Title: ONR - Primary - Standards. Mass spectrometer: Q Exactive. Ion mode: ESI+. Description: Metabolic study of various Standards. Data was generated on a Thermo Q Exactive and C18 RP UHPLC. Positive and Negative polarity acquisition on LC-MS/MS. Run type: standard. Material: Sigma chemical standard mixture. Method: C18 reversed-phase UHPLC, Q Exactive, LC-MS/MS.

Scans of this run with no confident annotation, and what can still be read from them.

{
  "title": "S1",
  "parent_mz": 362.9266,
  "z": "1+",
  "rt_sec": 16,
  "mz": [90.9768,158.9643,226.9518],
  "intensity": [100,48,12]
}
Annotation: Probably not a sample metabolite as such: salt cluster ion, C5H5O10Na6+. Confidence 0.94.

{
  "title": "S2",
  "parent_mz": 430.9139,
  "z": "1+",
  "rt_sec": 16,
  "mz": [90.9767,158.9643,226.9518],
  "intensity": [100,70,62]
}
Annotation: Probably not a sample metabolite as such: salt cluster ion, C6H6O12Na7+. Confidence 0.84.

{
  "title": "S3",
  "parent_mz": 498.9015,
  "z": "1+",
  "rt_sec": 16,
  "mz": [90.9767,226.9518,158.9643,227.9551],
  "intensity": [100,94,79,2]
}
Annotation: Probably not a sample metabolite as such: salt cluster ion, C7H3O10F6Na6+. Confidence 0.96.

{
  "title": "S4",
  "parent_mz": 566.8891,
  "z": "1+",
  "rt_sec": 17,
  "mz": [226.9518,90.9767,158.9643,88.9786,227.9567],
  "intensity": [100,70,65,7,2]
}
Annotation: Reads as inorganic or metal-containing ion. Confidence 0.80.

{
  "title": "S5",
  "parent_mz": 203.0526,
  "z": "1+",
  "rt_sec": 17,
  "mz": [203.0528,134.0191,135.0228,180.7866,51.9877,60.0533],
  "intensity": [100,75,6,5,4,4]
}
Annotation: Ion formula probably C12H11OS+. Confidence 0.62.
Peaks:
134.0191: C8H6S+•
203.0528: precursor
Ranked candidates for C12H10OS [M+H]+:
4-(1-benzothiophen-6-yl)but-3-enal, O=CCC=Cc1ccc2ccsc2c1, p=26%
1-(1-benzothiophen-7-yl)-2-methylprop-2-en-1-one, C=C(C)C(=O)c1cccc2ccsc12, p=4%
2-(1-benzothiophen-2-yl)but-3-yn-2-ol, C#CC(C)(O)c1cc2ccccc2s1, p=3%
not listed, p=67%

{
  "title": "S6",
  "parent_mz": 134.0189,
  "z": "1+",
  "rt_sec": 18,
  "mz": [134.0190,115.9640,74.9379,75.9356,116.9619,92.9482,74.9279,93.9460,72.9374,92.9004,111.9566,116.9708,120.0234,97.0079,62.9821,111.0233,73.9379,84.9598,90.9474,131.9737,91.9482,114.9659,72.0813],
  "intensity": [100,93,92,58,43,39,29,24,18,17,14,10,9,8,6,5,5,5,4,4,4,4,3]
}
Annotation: Reads as inorganic or metal-containing ion. Confidence 0.80.

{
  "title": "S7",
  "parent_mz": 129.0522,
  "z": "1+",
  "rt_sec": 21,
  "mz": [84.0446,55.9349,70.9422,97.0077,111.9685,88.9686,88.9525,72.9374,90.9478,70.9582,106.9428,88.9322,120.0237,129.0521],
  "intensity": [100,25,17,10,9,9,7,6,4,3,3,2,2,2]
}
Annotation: Ion formula probably C4H10NaO3+. The call may need more than this one scan. Some main peaks are unassigned, so the spectrum may be mixed.

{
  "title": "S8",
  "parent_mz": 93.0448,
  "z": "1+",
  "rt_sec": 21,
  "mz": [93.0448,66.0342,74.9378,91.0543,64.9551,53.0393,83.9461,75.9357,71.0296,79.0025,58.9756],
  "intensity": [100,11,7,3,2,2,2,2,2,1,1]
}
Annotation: Likely formula C5H4N2 ([M+H]+, ion C5H5N2+).

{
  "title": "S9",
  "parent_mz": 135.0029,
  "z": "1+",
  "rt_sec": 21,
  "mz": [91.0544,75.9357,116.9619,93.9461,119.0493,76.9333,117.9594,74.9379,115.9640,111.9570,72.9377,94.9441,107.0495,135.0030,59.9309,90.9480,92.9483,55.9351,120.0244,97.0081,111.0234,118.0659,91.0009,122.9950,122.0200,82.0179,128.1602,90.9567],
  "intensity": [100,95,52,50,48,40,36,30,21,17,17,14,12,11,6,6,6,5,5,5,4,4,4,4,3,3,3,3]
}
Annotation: Reads as inorganic or metal-containing ion. Confidence 0.80.

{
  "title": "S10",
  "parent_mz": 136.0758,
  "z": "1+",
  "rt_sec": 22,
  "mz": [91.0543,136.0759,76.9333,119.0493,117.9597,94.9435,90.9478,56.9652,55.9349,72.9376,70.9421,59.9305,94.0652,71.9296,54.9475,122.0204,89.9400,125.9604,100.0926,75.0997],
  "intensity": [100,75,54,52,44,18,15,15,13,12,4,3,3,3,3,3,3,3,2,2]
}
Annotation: The ion is C8H10NO+.

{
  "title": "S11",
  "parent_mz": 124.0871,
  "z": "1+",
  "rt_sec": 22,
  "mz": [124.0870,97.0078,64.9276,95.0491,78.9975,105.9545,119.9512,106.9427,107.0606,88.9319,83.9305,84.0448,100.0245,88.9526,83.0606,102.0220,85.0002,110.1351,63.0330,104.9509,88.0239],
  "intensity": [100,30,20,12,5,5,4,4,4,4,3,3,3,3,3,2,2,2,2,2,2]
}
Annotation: The ion is C6H10N3+. A better scan would help confirm this.

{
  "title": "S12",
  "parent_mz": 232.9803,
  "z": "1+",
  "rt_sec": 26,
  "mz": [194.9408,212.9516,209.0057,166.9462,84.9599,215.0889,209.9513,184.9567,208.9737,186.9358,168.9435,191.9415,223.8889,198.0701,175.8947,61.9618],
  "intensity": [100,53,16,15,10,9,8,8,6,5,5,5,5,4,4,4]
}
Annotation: Reads as inorganic or metal-containing ion. Confidence 0.80.

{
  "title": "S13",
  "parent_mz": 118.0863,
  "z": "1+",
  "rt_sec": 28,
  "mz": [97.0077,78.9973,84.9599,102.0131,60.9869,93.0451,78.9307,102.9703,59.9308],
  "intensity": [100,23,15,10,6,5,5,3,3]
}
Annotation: Ion formula probably C5H12NO2+. Some main peaks are unassigned, so the spectrum may be mixed.

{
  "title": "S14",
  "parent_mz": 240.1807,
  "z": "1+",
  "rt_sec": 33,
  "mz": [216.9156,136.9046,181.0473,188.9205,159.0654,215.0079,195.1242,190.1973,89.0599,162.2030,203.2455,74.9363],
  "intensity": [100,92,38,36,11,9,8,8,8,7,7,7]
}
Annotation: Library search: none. Formula: undetermined.

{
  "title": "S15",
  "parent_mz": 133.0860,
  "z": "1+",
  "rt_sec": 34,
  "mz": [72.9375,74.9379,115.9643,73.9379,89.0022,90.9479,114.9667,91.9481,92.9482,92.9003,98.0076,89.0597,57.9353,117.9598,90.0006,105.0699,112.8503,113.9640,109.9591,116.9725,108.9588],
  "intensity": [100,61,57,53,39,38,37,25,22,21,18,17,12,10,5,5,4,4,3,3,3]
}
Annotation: Likely formula C6H12O3 ([M+H]+, ion C6H13O3+). Some main peaks are unassigned, so the spectrum may be mixed.

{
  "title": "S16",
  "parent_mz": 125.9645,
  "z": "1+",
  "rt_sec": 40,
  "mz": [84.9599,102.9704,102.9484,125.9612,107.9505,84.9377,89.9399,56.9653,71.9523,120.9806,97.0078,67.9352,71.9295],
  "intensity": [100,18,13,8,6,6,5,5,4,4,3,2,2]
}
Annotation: Reads as inorganic or metal-containing ion. Confidence 0.80.

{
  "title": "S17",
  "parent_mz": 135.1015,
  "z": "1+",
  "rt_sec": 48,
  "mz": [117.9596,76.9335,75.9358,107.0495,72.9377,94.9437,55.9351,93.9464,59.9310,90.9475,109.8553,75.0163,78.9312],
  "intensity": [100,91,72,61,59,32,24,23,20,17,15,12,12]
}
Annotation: Ion formula probably C6H15O3+. The call may need more than this one scan. Some main peaks are unassigned, so the spectrum may be mixed.

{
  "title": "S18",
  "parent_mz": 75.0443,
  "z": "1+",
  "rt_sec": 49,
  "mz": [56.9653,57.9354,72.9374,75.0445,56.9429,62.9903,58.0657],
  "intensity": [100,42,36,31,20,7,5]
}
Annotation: Reads as inorganic or metal-containing ion. Confidence 0.80.

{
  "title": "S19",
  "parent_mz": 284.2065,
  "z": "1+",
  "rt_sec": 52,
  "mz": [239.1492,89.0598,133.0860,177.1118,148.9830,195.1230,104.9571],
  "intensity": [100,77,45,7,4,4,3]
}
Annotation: [M+NH4]+ of C12H26O6; best candidate, uncertain: 3,6,9,12,15-Pentaoxaheptadecan-1-ol, CCOCCOCCOCCOCCOCCO. Likely class: Organooxygen compounds. Confidence 0.54.
Peaks:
89.0598: C4H9O2+
133.0860: C6H13O3+
239.1492: C10H23O6+
Ranked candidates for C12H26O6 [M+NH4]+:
3,6,9,12,15-Pentaoxaheptadecan-1-ol, CCOCCOCCOCCOCCOCCO, p=54%
not listed, p=46%
